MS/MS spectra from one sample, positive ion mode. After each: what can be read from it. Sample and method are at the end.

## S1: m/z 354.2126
187.0967(100) <C9H15O4+>,155.0705(30) <C8H11O3+>,117.0911(30) <C6H13O2+>,309.2274(23),337.1659(14),319.1547(11),305.1605(10) <C14H25O7+ loss of CH7NO>,175.1332(10) <C9H19O3+>,111.0441(9) <C6H7O2+>,273.1494(9),337.1281(9),319.1182(7),301.1440(7),173.0811(6) <C8H13O4+>,291.1596(5),291.1238(5),115.0756(5) <C6H11O2+>,322.1299(5).
Call: Ion formula probably C15H32NO8+. Retention time: 5.6 min.

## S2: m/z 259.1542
153.0548(100),169.0861(60) <C9H13O3+ loss of C4H10O2>,191.1068(36) <C12H15O2+ loss of CH8O3>,125.0599(35) <C7H9O2+>,185.0810(31) <C9H13O4+ loss of C4H10O>,139.0754(23) <C8H11O2+>,141.0911(20) <C8H13O2+>,149.0963(19) <C10H13O+>,163.1119(18) <C11H15O+ loss of C2H8O4>,209.1174(18) <C12H17O3+ loss of CH6O2>,151.0757(17),95.0856(17) <C7H11+>,123.0805(15) <C8H11O+>,121.1012(13) <C9H13+>,155.1071(12) <C9H15O2+>,145.1013(12) <C11H13+>,195.1382(9) <C12H19O2+ loss of CH2O2 + H2O>,81.0702(9) <C6H9+>.
Call: Likely formula C13H22O5 ([M+H]+, ion C13H23O5+). Retention time: 5.6 min.

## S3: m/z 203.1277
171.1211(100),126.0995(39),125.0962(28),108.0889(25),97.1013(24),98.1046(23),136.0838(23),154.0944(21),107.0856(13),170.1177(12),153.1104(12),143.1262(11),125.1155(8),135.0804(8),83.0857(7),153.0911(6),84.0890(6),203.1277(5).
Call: The ion is C10H19O4+. Some main peaks are unassigned, so the spectrum may be mixed. Retention time: 5.7 min.

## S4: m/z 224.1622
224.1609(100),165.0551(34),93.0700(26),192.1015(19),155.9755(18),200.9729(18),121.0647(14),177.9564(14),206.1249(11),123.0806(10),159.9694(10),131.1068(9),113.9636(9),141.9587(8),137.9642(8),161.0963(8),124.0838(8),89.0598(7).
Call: The ion is C11H23NNaO2+. This ion alone may not settle the call. Retention time: 6.0 min.

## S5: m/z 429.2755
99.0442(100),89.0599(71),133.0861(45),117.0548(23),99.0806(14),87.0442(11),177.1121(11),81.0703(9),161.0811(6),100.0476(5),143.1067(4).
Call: Small ions: 161.0811 C7H13O4+, 133.0861 C6H13O3+, 117.0548 C5H9O3+, 99.0806 C6H11O+, 99.0442 C5H7O2+, 89.0599 C4H9O2+, 87.0442 C4H7O2+, 81.0703 C6H9+. Often a marker: 133.0861 (polyethylene glycol unit), 89.0599 (polyethylene glycol unit); isomers are possible. Retention time: 6.2 min.

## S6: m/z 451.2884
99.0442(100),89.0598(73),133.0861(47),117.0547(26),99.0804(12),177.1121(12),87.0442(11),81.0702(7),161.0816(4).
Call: Small ions: 133.0861 C6H13O3+, 117.0547 C5H9O3+, 99.0804 C6H11O+, 99.0442 C5H7O2+, 89.0598 C4H9O2+, 87.0442 C4H7O2+, 81.0702 C6H9+. Often a marker: 133.0861 (polyethylene glycol unit), 89.0598 (polyethylene glycol unit); isomers are possible. Retention time: 6.3 min.

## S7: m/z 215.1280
95.0856(100) <C7H11+>,215.1276(26) <C11H19O4+ (precursor)>,159.1018(15) <C8H15O3+ loss of C3H4O>,125.0963(14) <C8H13O+ loss of C3H6O3>,103.0390(14) <C4H7O3+>,129.0910(13) <C7H13O2+ loss of C4H6O2>,97.0650(10) <C6H9O+>,155.1066(10) <C9H15O2+ loss of C2H4O2>,97.1013(9) <C7H13+>,99.0441(9) <C5H7O2+>,123.0805(9) <C8H11O+ loss of C3H8O3>,141.0913(7) <C8H13O2+ loss of C3H6O2>,81.0701(6) <C6H9+>,197.1171(6) <C11H17O3+ loss of H2O>,109.1011(6) <C8H13+>,137.0963(6) <C9H13O+ loss of C2H6O3>,107.0856(5) <C8H11+>,169.1226(5) <C10H17O2+ loss of CH2O2>.
Call: The ion is C11H19O4+. A better scan would help confirm this. Retention time: 6.3 min.

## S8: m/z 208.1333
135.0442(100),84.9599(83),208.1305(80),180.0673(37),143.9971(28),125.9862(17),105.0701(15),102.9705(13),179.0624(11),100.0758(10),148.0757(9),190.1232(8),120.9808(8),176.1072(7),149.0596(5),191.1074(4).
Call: The ion is C12H18NO2+. Possibly formed in the source. Retention time: 6.3 min.

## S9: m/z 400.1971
365.1970(100),347.1860(96),365.1587(77),319.1910(45),301.1801(44),319.1540(43) <C18H23O5+ loss of CH7NO3>,329.1735(42),347.1480(38),383.1677(36),337.1647(35) <C18H25O6+ loss of CH5NO2>,205.1219(33) <C13H17O2+>,301.1438(32) <C18H21O4+ loss of CH9NO4>,287.1278(31) <C17H19O4+>,259.1330(31) <C16H19O3+>,305.1385(31) <C17H21O5+ loss of C2H9NO3>,339.1806(29) <C18H27O6+ loss of CH3NO2>,333.1338(25) <C18H21O6+ loss of CH9NO2>,283.1702(25).
Call: Likely formula C19H26O8 ([M+NH4]+, ion C19H30NO8+). Retention time: 6.3 min.

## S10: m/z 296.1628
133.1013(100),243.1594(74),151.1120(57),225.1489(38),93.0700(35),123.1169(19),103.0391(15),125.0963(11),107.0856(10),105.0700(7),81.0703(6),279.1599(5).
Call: Small ions: 151.1120 C10H15O+, 133.1013 C10H13+, 125.0963 C8H13O+, 123.1169 C9H15+, 107.0856 C8H11+, 105.0700 C8H9+, 103.0391 C4H7O3+, 93.0700 C7H9+, 81.0703 C6H9+. Retention time: 6.6 min.

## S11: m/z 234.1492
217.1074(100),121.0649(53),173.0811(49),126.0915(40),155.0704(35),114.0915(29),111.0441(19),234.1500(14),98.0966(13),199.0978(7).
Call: The ion is C14H20NO2+. Retention time: 6.7 min.

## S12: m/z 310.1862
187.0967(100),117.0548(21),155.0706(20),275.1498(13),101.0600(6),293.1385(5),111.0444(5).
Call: The ion is C13H28NO7+. A better scan would help confirm this. Some main peaks are unassigned, so the spectrum may be mixed. Retention time: 6.7 min.

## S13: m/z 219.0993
219.0996(100) <C11H16NaO3+ (precursor)>,201.0908(11),203.1429(7),159.1172(6),159.0809(6) <C11H11O+ loss of H5NaO2>,145.1015(5) <C11H13+ loss of H3NaO3>,131.0859(5) <C10H11+ loss of CH5NaO3>,201.1273(4),173.1327(3),119.0856(3) <C9H11+>,177.1275(3),133.1014(3) <C10H13+ loss of CH3NaO3>,161.0964(3) <C11H13O+ loss of H3NaO2>,117.0698(2) <C9H9+>,81.0700(2) <C6H9+>,91.0542(2) <C7H7+>,177.0915(2) <C11H13O2+ loss of H3NaO>,123.0806(2) <C8H11O+ loss of C3H5NaO2>.
Call: Likely formula C11H16O3 ([M+Na]+, ion C11H16NaO3+). Retention time: 6.7 min.

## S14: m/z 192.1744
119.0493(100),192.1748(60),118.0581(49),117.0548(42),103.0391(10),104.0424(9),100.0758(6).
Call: No annotation. Retention time: 7.1 min.

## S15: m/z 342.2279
154.1228(100) <C9H16NO+>,307.1542(34),325.1650(33),172.1334(32) <C9H18NO2+>,247.1327(25) <C15H19O3+ loss of C3H13NO2>,293.1381(22),279.1612(21),126.0914(19) <C7H12NO+>,275.1277(17),261.1484(16) <C16H21O3+ loss of C2H11NO2>,289.1436(15),229.1228(14) <C15H17O2+>,307.1907(14) <C18H27O4+ loss of H2O + NH3>,289.1800(14) <C18H25O3+ loss of 2 H2O + NH3>,219.1374(14),109.1011(14) <C8H13+>,265.1437(13) <C15H21O4+ loss of C3H11NO>,119.0856(13) <C9H11+>.
Call: Likely formula C18H31NO5 ([M+H]+, ion C18H32NO5+). Retention time: 7.3 min.

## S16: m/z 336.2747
129.1274(100) <C8H17O+>,111.1169(95) <C8H15+>,126.0914(86),95.0856(75) <C7H11+>,151.0967(73) <C6H15O4+>,89.0598(72),143.0704(64) <C7H11O3+>,159.1018(51) <C8H15O3+>,151.1482(51) <C11H19+>,215.1644(42),98.0965(37),169.1588(36) <C11H21O+>,301.1639(30),83.0859(27) <C6H11+>,133.0860(26),219.1225(25),81.0701(25) <C6H9+>,109.1013(24) <C8H13+>.
Call: Ion formula probably C17H38NO5+. This spectrum alone may not be enough to confirm it. Retention time: 8.4 min.

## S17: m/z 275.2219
169.1589(100) <C11H21O+>,85.0650(99) <C5H9O+>,81.0701(54) <C6H9+>,95.0856(51) <C7H11+>,187.1329(37) <C10H19O3+ loss of C5H12O>,109.1013(32) <C8H13+>,243.1589(29),151.1484(29) <C11H19+>,133.1014(26) <C10H13+>,169.1228(25),123.1170(18) <C9H15+>,257.2667(18),147.1169(17) <C11H15+>,135.1171(16) <C10H15+>,151.1119(14) <C10H15O+>,193.1230(14),257.1542(14),153.1279(13).
Call: Likely formula C15H30O4 ([M+H]+, ion C15H31O4+). Retention time: 8.6 min.

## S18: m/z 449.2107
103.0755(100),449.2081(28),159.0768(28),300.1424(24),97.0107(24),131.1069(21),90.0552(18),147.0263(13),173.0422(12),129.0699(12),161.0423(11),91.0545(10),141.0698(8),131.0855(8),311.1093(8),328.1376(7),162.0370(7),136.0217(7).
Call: Formula candidates: C23H33N2O5S+ 0.74. If right, neutral C23H32N2O5S, [M+H]+. Under C23H33N2O5S+: assigned ions: 328.1376 C19H22NO2S+, 300.1424 C18H22NOS+, 173.0422 C11H9S+, 162.0370 C9H8NS+, 161.0423 C10H9S+, 159.0768 C6H11N2O3+, 147.0263 C9H7S+, 141.0698 C11H9+, 136.0217 C7H6NS+, 131.1069 C7H15O2+, 131.0855 C10H11+, 129.0699 C10H9+, 103.0755 C5H11O2+, 97.0107 C5H5S+, 91.0545 C7H7+, 90.0552 C3H8NO2+. Retention time: 8.8 min.

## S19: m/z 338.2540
171.1381(100) <C10H19O2+>,117.0547(16) <C5H9O3+>,133.1013(10) <C10H13+>,151.1119(6) <C10H15O+>,93.0700(5) <C7H9+>.
Call: Likely formula C16H32O6 ([M+NH4]+, ion C16H36NO6+). A better scan would help confirm this. Retention time: 8.9 min.

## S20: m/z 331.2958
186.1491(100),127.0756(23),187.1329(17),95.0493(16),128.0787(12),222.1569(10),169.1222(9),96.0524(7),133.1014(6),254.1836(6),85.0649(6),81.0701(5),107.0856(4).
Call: Small ions: 127.0756 C7H11O2+, 95.0493 C6H7O+, 85.0649 C5H9O+, 81.0701 C6H9+. Formula candidates: C18H39N2O3+ 0.32. Retention time: 9.0 min.

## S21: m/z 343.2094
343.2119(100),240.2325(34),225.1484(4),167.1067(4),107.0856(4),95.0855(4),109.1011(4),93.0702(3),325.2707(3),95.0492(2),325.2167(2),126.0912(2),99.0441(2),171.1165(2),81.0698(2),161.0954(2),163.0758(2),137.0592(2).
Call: Small ions: 126.0912 C7H12NO+, 109.1011 C8H13+, 107.0856 C8H11+, 99.0441 C5H7O2+, 95.0855 C7H11+, 95.0492 C6H7O+, 93.0702 C7H9+, 81.0698 C6H9+. Retention time: 9.4 min.

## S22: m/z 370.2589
250.1804(100) <C15H24NO2+>,137.0962(47) <C9H13O+>,96.0809(23) <C6H10N+>,98.9843(10),126.0916(9) <C7H12NO+>,114.0915(9) <C6H12NO+>,294.2068(8) <C17H28NO3+ loss of C3H8O2>,181.1226(7) <C11H17O2+>,109.1013(7) <C8H13+>,149.0599(7) <C9H9O2+>,119.0857(7) <C9H11+>,98.0966(5) <C6H12N+>.
Call: Likely formula C20H35NO5 ([M+H]+, ion C20H36NO5+). Retention time: 9.5 min.

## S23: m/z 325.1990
325.2000(100) <C16H30NaO5+ (precursor)>,95.0856(10) <C7H11+>,121.1011(7) <C9H13+>,119.0858(7) <C9H11+>,93.0700(7) <C7H9+>,210.1858(6),109.1014(6) <C8H13+>,81.0704(6) <C6H9+>,225.1493(6) <C13H21O3+>,111.0444(6) <C6H7O2+>,137.0964(5) <C9H13O+>,107.0857(5) <C8H11+>,115.0755(5) <C6H11O2+>,269.1028(5),289.2171(5),123.0807(5) <C8H11O+>,153.0916(5) <C9H13O2+>,145.1014(4) <C11H13+>.
Call: Likely formula C16H30O5 ([M+Na]+, ion C16H30NaO5+). This ion alone may not settle the call. Retention time: 9.6 min.

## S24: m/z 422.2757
117.0548(100) <C5H9O3+>,139.1120(25) <C9H15O+>,95.0857(21) <C7H11+>,217.1073(19) <C10H17O5+>,133.1014(14) <C10H13+>,93.0700(14) <C7H9+>,111.0440(14) <C6H7O2+>,107.0858(14) <C8H11+>,159.1173(13) <C12H15+>,135.0653(13) <C5H11O4+>,99.0805(13) <C6H11O+>,99.0442(13) <C5H7O2+>,155.0708(13) <C8H11O3+>,149.0963(12) <C10H13O+>,109.0648(12) <C7H9O+>,81.0700(12) <C6H9+>,121.1012(12) <C9H13+>,153.0910(12) <C9H13O2+>.
Call: Ion formula probably C20H40NO8+. Retention time: 9.6 min.

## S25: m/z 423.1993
423.1992(100) <C20H32NaO8+ (precursor)>,387.2518(6),107.0856(5) <C8H11+>,177.0908(4) <C11H13O2+>,109.1014(4) <C8H13+>,95.0856(4) <C7H11+>,387.1748(3),95.0492(3) <C6H7O+>,99.0441(3) <C5H7O2+>,119.0856(3) <C9H11+>,109.0648(3) <C7H9O+>,133.1010(3) <C10H13+>,93.0700(2) <C7H9+>,171.1162(2) <C13H15+>,163.0755(2) <C10H11O2+>,85.0648(2) <C5H9O+>,81.0701(2) <C6H9+>,121.0656(2) <C8H9O+>.
Call: Ion formula probably C20H32NaO8+. A better scan would help confirm this. Retention time: 9.6 min.

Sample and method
Source given for the study: environmental samples
Instrument: Q Exactive
Setting: coral reef
Material: reef water dissolved organic matter
Project: Moorea2021 Diel PearlJam Recharge
MassIVE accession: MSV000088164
